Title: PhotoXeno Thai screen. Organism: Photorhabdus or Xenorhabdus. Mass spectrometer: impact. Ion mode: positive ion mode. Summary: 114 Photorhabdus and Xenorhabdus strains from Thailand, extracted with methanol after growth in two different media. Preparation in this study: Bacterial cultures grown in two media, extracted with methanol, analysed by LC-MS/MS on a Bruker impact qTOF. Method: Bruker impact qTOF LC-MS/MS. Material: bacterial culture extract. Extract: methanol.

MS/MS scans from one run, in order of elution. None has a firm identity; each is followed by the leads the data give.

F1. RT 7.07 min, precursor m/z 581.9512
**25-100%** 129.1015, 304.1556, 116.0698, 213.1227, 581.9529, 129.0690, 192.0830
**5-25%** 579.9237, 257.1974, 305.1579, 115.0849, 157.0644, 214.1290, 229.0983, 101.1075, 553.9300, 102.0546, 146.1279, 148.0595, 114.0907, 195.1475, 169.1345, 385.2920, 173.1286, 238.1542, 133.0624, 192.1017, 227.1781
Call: Fragments with one fitting formula: 169.1345 C9H17N2O+, 146.1279 C6H16N3O+, 116.0698 C5H10NO2+, 115.0849 C5H11N2O+, 102.0546 C4H8NO2+, 101.1075 C5H13N2+.

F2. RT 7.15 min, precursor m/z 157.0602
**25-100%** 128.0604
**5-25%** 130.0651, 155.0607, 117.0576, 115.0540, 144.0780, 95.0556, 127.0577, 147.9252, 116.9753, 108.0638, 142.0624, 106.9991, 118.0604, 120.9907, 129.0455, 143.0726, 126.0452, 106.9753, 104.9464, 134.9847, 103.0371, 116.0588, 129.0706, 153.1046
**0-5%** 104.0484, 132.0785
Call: Fragments with one fitting formula: 103.0371 C4H7O3+.

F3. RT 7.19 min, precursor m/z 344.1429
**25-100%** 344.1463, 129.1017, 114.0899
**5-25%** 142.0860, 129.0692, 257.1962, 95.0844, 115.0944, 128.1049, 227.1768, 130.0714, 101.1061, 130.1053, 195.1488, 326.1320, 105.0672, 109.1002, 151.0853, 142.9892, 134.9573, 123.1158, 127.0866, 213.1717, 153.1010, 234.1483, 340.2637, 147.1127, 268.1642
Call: Mass differences fit H2O to 326.1320. Fragments with one fitting formula: 101.1061 C5H13N2+.

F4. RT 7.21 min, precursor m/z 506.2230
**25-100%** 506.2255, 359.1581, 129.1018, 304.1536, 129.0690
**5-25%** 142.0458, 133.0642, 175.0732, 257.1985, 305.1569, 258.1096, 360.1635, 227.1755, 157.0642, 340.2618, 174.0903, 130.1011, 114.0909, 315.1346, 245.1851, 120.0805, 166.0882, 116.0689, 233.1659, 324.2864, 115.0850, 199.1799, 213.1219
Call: C26H33N3NaO6+; most likely C26H33N3O6 as [M+Na]+. No structure assigned. This ion alone may not settle the call.
Annotated peaks: 506.2255 precursor; 233.1659 C14H21N2O+; 199.1799 C11H23N2O+; 174.0903 C11H12NO+; 157.0642 C11H9O+; 133.0642 C9H9O+; 129.0690 C10H9+; 120.0805 C8H10N+; 116.0689 C5H10NO2+; 115.0850 C5H11N2O+; 114.0909 C6H12NO+

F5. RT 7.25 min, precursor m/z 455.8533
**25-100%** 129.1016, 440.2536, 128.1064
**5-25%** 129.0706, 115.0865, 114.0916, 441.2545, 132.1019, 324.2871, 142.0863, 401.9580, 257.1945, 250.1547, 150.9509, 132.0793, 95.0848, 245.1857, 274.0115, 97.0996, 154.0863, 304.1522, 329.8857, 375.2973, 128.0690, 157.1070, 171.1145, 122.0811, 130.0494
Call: Fragments with one fitting formula: 115.0865 C5H11N2O+, 97.0996 C7H13+.

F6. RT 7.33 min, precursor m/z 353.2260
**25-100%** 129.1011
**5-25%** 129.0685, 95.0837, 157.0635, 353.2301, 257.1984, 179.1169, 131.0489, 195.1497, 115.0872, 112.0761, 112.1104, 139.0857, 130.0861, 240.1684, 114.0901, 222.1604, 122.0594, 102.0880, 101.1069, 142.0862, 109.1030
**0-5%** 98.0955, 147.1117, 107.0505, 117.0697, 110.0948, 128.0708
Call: Fragments with one fitting formula: 115.0872 C5H11N2O+, 112.1104 C7H14N+, 101.1069 C5H13N2+.

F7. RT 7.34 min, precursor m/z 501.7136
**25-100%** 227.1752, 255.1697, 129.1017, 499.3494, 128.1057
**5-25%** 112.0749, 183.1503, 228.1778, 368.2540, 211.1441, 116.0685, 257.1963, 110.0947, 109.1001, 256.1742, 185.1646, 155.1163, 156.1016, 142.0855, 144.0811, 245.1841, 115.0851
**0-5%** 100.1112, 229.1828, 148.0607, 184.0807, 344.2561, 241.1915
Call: Fragments with one fitting formula: 116.0685 C5H10NO2+, 115.0851 C5H11N2O+.

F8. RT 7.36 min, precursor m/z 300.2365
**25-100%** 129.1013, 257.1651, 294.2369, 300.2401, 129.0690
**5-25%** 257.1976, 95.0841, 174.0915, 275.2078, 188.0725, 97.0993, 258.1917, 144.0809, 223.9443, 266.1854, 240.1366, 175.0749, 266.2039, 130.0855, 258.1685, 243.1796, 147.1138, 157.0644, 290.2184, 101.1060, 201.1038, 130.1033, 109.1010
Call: Mass differences fit C3H6 to 258.1917. Fragments with one fitting formula: 101.1060 C5H13N2+, 97.0993 C7H13+.

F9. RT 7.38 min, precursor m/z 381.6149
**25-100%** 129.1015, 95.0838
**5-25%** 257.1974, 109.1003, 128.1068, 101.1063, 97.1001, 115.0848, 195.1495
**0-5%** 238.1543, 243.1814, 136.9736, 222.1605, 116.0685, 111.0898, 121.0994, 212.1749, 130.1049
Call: Fragments with one fitting formula: 115.0848 C5H11N2O+, 101.1063 C5H13N2+, 97.1001 C7H13+.

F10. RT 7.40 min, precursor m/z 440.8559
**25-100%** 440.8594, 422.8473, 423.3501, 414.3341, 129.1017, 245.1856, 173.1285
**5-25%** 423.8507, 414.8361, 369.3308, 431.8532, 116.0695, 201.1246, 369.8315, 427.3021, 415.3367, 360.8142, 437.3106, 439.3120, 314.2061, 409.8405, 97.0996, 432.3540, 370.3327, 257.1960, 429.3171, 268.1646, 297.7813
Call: Mass differences fit H2O to 422.8473. Fragments with one fitting formula: 116.0695 C5H10NO2+, 97.0996 C7H13+.

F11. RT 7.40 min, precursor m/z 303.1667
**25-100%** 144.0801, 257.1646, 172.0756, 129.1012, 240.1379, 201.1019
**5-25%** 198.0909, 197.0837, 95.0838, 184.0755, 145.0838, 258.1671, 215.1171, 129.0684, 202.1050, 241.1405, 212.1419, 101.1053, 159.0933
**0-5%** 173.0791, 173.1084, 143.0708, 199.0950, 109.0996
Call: Best ion formula, uncertain: C17H23N2O3+.
Annotated peaks: 257.1646 C16H21N2O+ (CH2O2 lost); 240.1379 C16H18NO+ (CH5NO2 lost); 215.1171 C13H15N2O+ (C4H8O2 lost); 212.1419 C15H18N+ (C2H5NO3 lost); 201.1019 C12H13N2O+ (C5H10O2 lost); 198.0909 C13H12NO+ (C4H11NO2 lost); 184.0755 C12H10NO+ (C5H13NO2 lost); 172.0756 C11H10NO+ (C6H13NO2 lost); 144.0801 C10H10N+ (C7H13NO3 lost); 143.0708 C7H11O3+ (C10H12N2 lost); 129.0684 C10H9+ (C7H14N2O3 lost); 109.0996 C8H13+ (C9H10N2O3 lost); 101.1053 C5H13N2+; 95.0838 C7H11+

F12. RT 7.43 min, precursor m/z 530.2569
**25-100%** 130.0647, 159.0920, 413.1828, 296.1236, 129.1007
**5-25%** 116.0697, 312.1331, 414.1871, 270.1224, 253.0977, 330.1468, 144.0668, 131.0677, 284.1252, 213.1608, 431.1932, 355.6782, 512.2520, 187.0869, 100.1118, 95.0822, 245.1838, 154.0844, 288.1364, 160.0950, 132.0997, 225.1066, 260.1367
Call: Fragments with one fitting formula: 116.0697 C5H10NO2+, 100.1118 C6H14N+.

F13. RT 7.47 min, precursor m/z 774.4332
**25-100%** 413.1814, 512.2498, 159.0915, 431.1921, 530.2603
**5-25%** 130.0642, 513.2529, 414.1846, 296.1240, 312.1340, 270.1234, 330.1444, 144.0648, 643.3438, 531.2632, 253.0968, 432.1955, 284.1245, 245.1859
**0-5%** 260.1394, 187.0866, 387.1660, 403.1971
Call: C38H60N7O10+; most likely C38H59N7O10 as [M+H]+. No structure assigned.
Annotated peaks: 530.2603 C26H36N5O7+; 187.0866 C11H11N2O+; 159.0915 C10H11N2+; 144.0648 C6H10NO3+; 130.0642 C9H8N+

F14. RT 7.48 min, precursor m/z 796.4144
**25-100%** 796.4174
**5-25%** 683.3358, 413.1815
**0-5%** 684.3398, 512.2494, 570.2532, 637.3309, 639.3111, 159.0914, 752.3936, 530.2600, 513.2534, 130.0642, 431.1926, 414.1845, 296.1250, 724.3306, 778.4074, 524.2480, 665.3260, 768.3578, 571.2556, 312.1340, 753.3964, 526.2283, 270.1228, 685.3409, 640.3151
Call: C38H59N7NaO10+; most likely C38H59N7O10 as [M+Na]+. No structure assigned. This ion alone may not settle the call.
Annotated peaks: 796.4174 precursor; 778.4074 C38H57N7NaO9+ (H2O lost); 724.3306 C33H47N7NaO10+ (C5H12 lost); 159.0914 C10H11N2+; 130.0642 C9H8N+

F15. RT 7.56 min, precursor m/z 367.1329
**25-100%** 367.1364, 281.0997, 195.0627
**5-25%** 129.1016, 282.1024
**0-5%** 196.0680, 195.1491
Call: Unknown.

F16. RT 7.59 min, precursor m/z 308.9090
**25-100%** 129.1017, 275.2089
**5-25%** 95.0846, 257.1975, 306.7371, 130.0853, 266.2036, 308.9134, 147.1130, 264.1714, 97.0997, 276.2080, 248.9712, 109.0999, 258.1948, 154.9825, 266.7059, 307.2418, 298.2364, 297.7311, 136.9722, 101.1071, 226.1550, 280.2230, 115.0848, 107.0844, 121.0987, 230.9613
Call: Fragments with one fitting formula: 101.1071 C5H13N2+, 97.0997 C7H13+.

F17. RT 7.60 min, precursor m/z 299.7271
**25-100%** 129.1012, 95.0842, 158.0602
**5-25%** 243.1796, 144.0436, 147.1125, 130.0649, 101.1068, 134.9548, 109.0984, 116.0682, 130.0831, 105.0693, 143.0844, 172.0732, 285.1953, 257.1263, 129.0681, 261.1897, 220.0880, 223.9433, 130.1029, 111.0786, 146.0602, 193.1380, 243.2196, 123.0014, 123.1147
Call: No confident match or formula.

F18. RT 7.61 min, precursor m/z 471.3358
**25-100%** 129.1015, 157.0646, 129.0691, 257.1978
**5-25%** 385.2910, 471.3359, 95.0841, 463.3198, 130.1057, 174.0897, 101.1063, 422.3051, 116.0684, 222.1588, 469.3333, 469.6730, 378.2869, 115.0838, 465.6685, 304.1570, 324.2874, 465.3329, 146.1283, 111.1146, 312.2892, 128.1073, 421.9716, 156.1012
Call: Fragments with one fitting formula: 146.1283 C6H16N3O+, 116.0684 C5H10NO2+, 111.1146 C8H15+, 101.1063 C5H13N2+.

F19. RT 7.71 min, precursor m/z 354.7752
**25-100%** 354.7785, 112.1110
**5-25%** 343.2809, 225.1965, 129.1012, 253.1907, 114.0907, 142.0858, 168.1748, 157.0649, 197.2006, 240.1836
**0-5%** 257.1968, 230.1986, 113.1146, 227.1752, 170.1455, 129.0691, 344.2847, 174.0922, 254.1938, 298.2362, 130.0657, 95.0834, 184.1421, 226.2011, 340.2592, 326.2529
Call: Fragments with one fitting formula: 112.1110 C7H14N+.
